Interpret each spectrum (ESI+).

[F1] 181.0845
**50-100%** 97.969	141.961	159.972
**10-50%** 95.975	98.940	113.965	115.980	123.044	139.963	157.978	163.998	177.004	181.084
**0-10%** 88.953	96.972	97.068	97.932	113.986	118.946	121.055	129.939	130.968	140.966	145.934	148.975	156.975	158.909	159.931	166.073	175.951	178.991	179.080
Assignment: Reads as inorganic or metal-containing ion. Confidence 0.80. Retention time: 167 s.

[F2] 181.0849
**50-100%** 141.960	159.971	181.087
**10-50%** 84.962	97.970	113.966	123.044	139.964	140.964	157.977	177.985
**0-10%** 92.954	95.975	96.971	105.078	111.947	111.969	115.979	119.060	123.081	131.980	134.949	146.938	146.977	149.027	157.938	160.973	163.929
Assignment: Reads as inorganic or metal-containing ion. Confidence 0.80. Retention time: 169 s.

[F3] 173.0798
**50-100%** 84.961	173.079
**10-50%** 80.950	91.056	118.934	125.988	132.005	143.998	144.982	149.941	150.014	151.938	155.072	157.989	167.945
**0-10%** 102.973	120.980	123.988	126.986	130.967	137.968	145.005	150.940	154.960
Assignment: Reads as inorganic or metal-containing ion. A better scan would help confirm this. Confidence 0.75. Retention time: 169 s.

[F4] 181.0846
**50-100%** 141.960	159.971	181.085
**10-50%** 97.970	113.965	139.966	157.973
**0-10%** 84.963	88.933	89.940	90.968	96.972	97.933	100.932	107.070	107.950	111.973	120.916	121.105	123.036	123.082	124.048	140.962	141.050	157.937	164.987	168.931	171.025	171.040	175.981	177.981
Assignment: Reads as inorganic or metal-containing ion. Confidence 0.80. Retention time: 171 s.

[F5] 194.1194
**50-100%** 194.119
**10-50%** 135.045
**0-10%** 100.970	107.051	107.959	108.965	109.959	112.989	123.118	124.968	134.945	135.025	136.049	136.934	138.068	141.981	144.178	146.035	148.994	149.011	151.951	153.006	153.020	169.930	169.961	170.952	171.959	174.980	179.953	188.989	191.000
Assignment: Reads as inorganic or metal-containing ion. A better scan would help confirm this. Confidence 0.77. Retention time: 174 s.

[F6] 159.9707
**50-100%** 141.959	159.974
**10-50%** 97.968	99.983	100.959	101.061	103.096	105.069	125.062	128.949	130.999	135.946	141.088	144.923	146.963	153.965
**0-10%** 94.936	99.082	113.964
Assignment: Reads as inorganic or metal-containing ion. Confidence 0.65. Retention time: 174 s.

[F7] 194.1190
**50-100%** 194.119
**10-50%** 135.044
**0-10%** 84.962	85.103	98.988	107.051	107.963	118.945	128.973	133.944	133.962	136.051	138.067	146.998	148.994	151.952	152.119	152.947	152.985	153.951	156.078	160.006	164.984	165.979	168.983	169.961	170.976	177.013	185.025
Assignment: Reads as inorganic or metal-containing ion. A better scan would help confirm this. Confidence 0.78. Retention time: 176 s.

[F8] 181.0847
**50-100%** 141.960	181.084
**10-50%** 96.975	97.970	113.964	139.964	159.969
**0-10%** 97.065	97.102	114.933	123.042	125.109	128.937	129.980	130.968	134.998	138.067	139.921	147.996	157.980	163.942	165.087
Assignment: Reads as inorganic or metal-containing ion. Confidence 0.80. Retention time: 176 s.

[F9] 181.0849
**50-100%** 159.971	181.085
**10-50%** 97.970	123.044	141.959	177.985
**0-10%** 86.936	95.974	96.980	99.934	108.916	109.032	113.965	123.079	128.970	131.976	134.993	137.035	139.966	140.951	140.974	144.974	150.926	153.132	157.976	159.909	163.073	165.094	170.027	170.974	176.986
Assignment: Reads as inorganic or metal-containing ion. Confidence 0.80. Retention time: 177 s.

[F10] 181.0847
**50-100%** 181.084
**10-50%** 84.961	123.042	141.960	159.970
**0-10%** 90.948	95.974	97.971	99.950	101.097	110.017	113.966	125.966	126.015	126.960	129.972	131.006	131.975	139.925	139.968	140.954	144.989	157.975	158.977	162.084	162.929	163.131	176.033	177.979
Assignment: Reads as inorganic or metal-containing ion. A better scan would help confirm this. Confidence 0.77. Retention time: 179 s.

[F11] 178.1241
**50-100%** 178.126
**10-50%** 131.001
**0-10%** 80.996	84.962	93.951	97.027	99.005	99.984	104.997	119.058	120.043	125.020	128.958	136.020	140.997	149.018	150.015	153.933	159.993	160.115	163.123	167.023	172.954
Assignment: Precursor loses H2O to 160.115. Formula: undetermined. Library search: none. Retention time: 181 s.

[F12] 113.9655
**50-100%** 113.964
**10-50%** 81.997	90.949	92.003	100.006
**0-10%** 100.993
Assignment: Reads as inorganic or metal-containing ion. A better scan would help confirm this. Confidence 0.66. Retention time: 204 s.

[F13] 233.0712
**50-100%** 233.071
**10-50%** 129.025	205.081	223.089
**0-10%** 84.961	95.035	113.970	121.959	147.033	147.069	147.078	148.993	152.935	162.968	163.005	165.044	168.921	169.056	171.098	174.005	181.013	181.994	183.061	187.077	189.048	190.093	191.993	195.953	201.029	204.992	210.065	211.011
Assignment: Tentative composition C15H9N2O+. A better scan would help confirm this. Retention time: 211 s.

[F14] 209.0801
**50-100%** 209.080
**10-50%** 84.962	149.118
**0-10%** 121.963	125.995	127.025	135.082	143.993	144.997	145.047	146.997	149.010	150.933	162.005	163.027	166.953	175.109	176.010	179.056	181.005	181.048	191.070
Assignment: Precursor loses H2O to 191.070. Formula: undetermined. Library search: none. Retention time: 212 s.

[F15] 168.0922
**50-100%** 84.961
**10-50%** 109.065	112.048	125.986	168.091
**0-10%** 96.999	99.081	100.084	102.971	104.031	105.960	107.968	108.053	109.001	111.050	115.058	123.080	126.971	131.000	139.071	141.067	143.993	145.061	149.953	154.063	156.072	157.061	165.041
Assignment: Formula: undetermined. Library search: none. Retention time: 213 s.

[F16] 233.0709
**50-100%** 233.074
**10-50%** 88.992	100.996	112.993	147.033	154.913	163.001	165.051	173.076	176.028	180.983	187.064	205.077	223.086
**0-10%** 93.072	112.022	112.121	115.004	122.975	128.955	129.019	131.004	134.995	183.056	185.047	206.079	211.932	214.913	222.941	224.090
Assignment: Precursor loses CO to 205.077. Formula: undetermined. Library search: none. Retention time: 213 s.

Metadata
Mass spectrometer: maXis 4G
Run type: blank
Title: GF vs SPF murine portal peripheral blood
Accession: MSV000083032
